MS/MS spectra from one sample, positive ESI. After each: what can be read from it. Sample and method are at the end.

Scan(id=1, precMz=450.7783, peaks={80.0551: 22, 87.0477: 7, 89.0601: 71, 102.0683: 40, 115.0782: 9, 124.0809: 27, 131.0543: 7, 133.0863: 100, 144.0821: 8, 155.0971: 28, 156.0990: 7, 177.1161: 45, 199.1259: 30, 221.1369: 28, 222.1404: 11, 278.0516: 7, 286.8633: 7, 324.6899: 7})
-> Fragments with one fitting formula: 133.0863 C6H13O3+, 89.0601 C4H9O2+. Often a marker: 133.0863 (polyethylene glycol unit), 89.0601 (polyethylene glycol unit); isomers are possible. Retention 3.4 min.

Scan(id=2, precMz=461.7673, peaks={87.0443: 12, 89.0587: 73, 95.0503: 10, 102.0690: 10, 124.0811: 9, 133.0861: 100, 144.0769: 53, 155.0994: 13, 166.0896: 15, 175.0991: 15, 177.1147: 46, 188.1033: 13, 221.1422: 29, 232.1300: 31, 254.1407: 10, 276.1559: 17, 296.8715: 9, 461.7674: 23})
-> Fragments with one fitting formula: 133.0861 C6H13O3+, 89.0587 C4H9O2+, 87.0443 C4H7O2+. Often a marker: 133.0861 (polyethylene glycol unit), 89.0587 (polyethylene glycol unit); isomers are possible. Retention 3.4 min.

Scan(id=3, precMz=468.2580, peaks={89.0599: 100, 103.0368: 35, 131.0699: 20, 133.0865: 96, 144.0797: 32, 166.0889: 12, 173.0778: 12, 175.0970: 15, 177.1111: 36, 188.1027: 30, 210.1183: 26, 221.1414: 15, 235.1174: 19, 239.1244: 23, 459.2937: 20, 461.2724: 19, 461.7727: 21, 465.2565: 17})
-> Fragments with one fitting formula: 144.0797 C10H10N+, 133.0865 C6H13O3+, 89.0599 C4H9O2+. Often a marker: 133.0865 (polyethylene glycol unit), 89.0599 (polyethylene glycol unit); isomers are possible. Retention 3.4 min.

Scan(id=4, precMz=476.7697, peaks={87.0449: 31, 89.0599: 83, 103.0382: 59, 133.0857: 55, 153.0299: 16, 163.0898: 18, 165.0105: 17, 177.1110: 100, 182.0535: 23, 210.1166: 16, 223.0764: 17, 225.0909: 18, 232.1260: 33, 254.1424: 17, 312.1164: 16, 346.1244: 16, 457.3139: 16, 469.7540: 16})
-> Fragments with one fitting formula: 103.0382 C4H7O3+, 89.0599 C4H9O2+, 87.0449 C4H7O2+. Often a marker: 89.0599 (polyethylene glycol unit); isomers are possible. Retention 3.4 min.

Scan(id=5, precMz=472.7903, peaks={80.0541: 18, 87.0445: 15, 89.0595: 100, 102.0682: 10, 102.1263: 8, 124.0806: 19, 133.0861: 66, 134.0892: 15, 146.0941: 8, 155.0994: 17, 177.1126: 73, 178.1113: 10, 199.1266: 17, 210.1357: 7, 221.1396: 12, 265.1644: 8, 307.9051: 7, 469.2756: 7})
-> Fragments with one fitting formula: 133.0861 C6H13O3+, 89.0595 C4H9O2+, 87.0445 C4H7O2+. Often a marker: 133.0861 (polyethylene glycol unit), 89.0595 (polyethylene glycol unit); isomers are possible. Retention 3.4 min.

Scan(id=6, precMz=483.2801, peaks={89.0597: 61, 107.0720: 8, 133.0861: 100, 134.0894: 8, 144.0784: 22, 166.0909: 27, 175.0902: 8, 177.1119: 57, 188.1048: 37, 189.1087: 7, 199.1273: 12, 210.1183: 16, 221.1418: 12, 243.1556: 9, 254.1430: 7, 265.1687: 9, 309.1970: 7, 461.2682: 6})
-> Fragments with one fitting formula: 133.0861 C6H13O3+, 89.0597 C4H9O2+. Often a marker: 133.0861 (polyethylene glycol unit), 89.0597 (polyethylene glycol unit); isomers are possible. Retention 3.4 min.

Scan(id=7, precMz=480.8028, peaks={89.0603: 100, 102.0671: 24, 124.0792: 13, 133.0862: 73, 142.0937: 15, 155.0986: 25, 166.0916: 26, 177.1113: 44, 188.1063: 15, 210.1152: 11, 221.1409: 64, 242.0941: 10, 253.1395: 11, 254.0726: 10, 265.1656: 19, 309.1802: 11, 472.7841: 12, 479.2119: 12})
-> Fragments with one fitting formula: 133.0862 C6H13O3+, 89.0603 C4H9O2+. Often a marker: 133.0862 (polyethylene glycol unit), 89.0603 (polyethylene glycol unit); isomers are possible. Retention 3.4 min.

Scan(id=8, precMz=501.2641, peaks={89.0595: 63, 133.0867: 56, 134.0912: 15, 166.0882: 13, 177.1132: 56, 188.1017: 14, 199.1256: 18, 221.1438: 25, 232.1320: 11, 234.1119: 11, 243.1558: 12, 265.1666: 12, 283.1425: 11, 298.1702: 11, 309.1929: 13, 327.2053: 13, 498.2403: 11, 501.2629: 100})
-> Fragments with one fitting formula: 133.0867 C6H13O3+, 89.0595 C4H9O2+. Often a marker: 133.0867 (polyethylene glycol unit), 89.0595 (polyethylene glycol unit); isomers are possible. Retention 3.4 min.

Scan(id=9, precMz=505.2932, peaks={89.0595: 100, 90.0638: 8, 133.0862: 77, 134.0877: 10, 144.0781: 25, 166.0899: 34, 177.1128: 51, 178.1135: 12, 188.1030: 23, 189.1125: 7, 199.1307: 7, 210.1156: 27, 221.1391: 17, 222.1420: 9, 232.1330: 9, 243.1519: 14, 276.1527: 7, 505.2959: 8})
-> Fragments with one fitting formula: 133.0862 C6H13O3+, 89.0595 C4H9O2+. Often a marker: 133.0862 (polyethylene glycol unit), 89.0595 (polyethylene glycol unit); isomers are possible. Retention 3.4 min.

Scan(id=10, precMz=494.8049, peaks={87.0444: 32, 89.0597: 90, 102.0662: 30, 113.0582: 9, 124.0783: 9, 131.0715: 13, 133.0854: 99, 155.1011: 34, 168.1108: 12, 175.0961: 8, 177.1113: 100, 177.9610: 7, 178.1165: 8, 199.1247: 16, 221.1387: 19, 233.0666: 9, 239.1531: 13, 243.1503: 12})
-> Fragments with one fitting formula: 89.0597 C4H9O2+, 87.0444 C4H7O2+. Often a marker: 89.0597 (polyethylene glycol unit); isomers are possible. Retention 3.4 min.

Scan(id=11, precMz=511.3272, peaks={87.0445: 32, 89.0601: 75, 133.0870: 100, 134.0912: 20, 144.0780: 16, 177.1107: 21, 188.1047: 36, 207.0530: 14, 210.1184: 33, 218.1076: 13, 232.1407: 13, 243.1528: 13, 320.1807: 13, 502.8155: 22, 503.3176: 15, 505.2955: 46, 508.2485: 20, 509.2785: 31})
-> Ion formula probably C28H47O8+. Retention 3.5 min.

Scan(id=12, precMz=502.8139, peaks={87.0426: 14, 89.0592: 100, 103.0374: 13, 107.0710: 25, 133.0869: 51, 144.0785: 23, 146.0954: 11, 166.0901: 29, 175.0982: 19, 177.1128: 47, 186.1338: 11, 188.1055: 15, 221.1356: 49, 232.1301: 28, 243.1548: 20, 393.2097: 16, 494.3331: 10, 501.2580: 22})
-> Fragments with one fitting formula: 146.0954 C10H12N+, 107.0710 C4H11O3+, 89.0592 C4H9O2+. Often a marker: 89.0592 (polyethylene glycol unit); isomers are possible. Retention 3.5 min.

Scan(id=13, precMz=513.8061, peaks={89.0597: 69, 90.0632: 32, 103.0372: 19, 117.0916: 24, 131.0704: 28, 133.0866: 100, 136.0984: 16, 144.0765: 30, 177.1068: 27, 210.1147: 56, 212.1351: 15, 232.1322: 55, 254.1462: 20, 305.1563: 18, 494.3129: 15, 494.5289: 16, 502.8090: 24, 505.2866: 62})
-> Fragments with one fitting formula: 133.0866 C6H13O3+, 131.0704 C6H11O3+, 117.0916 C6H13O2+, 89.0597 C4H9O2+. Often a marker: 133.0866 (polyethylene glycol unit), 89.0597 (polyethylene glycol unit); isomers are possible. Retention 3.5 min.

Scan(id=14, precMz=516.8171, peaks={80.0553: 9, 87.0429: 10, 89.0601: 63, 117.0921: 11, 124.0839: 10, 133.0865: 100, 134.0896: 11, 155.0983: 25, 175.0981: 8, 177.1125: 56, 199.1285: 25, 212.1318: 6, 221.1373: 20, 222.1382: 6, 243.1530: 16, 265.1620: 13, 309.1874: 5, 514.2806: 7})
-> Fragments with one fitting formula: 133.0865 C6H13O3+, 89.0601 C4H9O2+, 87.0429 C4H7O2+. Often a marker: 133.0865 (polyethylene glycol unit), 89.0601 (polyethylene glycol unit); isomers are possible. Retention 3.5 min.

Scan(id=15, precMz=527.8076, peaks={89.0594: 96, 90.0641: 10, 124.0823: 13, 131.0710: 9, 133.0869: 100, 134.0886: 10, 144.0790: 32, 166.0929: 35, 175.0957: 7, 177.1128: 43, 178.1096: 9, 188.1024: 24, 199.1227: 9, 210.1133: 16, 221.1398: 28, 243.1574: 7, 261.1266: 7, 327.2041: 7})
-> Fragments with one fitting formula: 131.0710 C6H11O3+, 89.0594 C4H9O2+. Often a marker: 89.0594 (polyethylene glycol unit); isomers are possible. Retention 3.5 min.

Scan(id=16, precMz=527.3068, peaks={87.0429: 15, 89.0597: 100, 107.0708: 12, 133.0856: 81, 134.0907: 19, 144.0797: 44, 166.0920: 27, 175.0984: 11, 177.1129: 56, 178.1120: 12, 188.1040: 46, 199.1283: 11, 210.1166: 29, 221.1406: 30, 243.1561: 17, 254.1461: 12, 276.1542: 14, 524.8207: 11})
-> Ion formula probably C24H47O12+. A better scan would help confirm this. Confidence 0.88. Retention 3.5 min.
Candidates for C24H46O12 [M+H]+, with the chance of each: C#COCCOCCOCCOCCOCCOCCOCCOCCOCCOCCOCCO, p=0.11 | C=C(C)C(=O)OCCOCCOCCOCCOCCOCCOCCOCCOCCOCCO, p=0.05 | none of these, p=0.84
Fragment ions: m/z 87.0429 C4H7O2+ | m/z 89.0597 C4H9O2+ | m/z 107.0708 C4H11O3+ | m/z 133.0856 C6H13O3+ | m/z 177.1129 C8H17O4+

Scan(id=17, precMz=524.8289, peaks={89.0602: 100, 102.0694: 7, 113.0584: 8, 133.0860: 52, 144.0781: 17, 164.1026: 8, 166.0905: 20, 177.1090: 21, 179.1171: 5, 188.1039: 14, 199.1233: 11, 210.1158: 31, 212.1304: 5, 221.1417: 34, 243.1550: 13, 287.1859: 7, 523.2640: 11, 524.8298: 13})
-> Fragments with one fitting formula: 133.0860 C6H13O3+, 89.0602 C4H9O2+. Often a marker: 133.0860 (polyethylene glycol unit), 89.0602 (polyethylene glycol unit); isomers are possible. Retention 3.5 min.

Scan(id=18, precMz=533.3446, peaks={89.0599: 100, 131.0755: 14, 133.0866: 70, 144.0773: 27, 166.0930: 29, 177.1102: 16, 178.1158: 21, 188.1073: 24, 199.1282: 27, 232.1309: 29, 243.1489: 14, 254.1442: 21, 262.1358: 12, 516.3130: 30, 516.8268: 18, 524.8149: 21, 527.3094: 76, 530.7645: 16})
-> Fragments with one fitting formula: 133.0866 C6H13O3+, 89.0599 C4H9O2+. Often a marker: 133.0866 (polyethylene glycol unit), 89.0599 (polyethylene glycol unit); isomers are possible. Retention 3.5 min.

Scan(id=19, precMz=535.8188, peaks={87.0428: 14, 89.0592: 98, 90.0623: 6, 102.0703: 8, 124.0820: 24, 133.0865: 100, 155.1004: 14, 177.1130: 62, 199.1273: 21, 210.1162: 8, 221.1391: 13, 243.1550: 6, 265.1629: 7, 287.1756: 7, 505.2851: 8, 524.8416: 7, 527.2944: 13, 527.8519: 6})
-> Fragments with one fitting formula: 133.0865 C6H13O3+, 89.0592 C4H9O2+. Often a marker: 133.0865 (polyethylene glycol unit), 89.0592 (polyethylene glycol unit); isomers are possible. Retention 3.5 min.

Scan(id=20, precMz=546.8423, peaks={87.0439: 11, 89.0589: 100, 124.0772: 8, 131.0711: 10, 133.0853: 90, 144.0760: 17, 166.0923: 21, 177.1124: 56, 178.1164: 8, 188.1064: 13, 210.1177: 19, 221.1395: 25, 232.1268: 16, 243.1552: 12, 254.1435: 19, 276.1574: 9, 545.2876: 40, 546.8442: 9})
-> Fragments with one fitting formula: 144.0760 C5H10N3O2+, 89.0589 C4H9O2+, 87.0439 C4H7O2+. Often a marker: 89.0589 (polyethylene glycol unit); isomers are possible. Retention 3.5 min.

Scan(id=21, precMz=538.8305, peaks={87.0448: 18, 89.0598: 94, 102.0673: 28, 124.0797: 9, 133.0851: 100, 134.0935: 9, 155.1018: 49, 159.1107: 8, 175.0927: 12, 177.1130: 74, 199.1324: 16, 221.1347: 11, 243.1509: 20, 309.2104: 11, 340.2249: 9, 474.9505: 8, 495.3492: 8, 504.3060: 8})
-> Fragments with one fitting formula: 89.0598 C4H9O2+, 87.0448 C4H7O2+. Often a marker: 89.0598 (polyethylene glycol unit); isomers are possible. Retention 3.5 min.

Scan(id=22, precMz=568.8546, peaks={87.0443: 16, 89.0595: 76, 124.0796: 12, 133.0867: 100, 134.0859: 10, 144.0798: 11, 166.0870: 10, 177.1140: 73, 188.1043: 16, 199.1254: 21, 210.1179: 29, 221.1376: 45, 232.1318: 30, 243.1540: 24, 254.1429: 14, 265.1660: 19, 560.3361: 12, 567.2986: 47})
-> Fragments with one fitting formula: 166.0870 C9H12NO2+, 144.0798 C10H10N+, 133.0867 C6H13O3+, 89.0595 C4H9O2+, 87.0443 C4H7O2+. Often a marker: 133.0867 (polyethylene glycol unit), 89.0595 (polyethylene glycol unit); isomers are possible. Retention 3.6 min.

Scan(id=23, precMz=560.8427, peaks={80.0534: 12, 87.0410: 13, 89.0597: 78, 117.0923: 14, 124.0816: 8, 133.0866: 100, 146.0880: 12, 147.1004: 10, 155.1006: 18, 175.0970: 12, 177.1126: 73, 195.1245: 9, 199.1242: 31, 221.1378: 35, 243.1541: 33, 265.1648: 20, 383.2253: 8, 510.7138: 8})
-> Fragments with one fitting formula: 133.0866 C6H13O3+, 89.0597 C4H9O2+. Often a marker: 133.0866 (polyethylene glycol unit), 89.0597 (polyethylene glycol unit); isomers are possible. Retention 3.6 min.

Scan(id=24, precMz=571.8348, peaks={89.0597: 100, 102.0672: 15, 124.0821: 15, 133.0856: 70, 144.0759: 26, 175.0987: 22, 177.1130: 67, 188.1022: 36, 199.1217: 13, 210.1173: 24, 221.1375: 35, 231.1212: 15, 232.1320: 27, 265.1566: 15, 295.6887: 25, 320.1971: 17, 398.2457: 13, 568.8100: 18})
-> Fragments with one fitting formula: 144.0759 C5H10N3O2+, 89.0597 C4H9O2+. Often a marker: 89.0597 (polyethylene glycol unit); isomers are possible. Retention 3.6 min.

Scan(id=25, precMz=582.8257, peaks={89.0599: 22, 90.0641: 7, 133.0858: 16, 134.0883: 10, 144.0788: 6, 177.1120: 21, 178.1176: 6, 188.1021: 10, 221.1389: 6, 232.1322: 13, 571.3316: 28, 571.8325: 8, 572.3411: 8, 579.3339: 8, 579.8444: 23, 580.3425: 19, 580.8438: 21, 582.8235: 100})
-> Fragments with one fitting formula: 89.0599 C4H9O2+. Often a marker: 89.0599 (polyethylene glycol unit); isomers are possible. Retention 3.6 min.

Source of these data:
Sample origin: Homo sapiens
Mass spectrometer: maXis
Study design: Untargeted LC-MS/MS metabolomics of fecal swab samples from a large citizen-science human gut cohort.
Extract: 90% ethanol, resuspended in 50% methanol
Clinical group: healthy
Material: feces
Title: AmericanGut3K dataset
MassIVE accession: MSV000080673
